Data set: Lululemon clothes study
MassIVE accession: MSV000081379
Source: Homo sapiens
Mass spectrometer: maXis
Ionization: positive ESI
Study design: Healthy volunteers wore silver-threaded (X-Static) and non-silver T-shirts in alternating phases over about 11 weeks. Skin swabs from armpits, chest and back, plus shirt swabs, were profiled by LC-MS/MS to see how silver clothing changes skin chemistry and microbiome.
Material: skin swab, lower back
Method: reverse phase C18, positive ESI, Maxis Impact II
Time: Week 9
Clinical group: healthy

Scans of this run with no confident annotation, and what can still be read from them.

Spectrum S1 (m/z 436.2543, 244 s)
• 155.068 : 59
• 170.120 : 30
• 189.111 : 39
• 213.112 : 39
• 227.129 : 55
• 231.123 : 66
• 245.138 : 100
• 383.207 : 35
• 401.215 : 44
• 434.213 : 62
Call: Composition C20H38NO9+; not identified further. A better scan would help confirm this. (p = 0.97).
Peak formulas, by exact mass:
170.120 = C9H16NO2+
189.111 = C9H17O4+
213.112 = C11H17O4+
227.129 = C12H19O4+
231.123 = C11H19O5+
245.138 = C12H21O5+ loss of C8H17NO4
383.207 = C20H31O7+ loss of 2 H2O + NH3
401.215 = C20H33O8+ loss of H2O + NH3

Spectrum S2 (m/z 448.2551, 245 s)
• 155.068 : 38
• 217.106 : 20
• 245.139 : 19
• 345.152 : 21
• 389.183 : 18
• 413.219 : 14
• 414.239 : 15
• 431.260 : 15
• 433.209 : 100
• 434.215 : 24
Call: Best ion formula, uncertain: C21H38NO9+. Another ion of the same compound would help confirm this. Much of the strong signal is not assigned to this ion.

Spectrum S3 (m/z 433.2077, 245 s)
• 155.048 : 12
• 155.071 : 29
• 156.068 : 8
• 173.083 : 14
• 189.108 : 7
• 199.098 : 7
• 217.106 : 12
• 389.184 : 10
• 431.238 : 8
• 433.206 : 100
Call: Composition C20H33O10+; not identified further. A better scan would help confirm this.
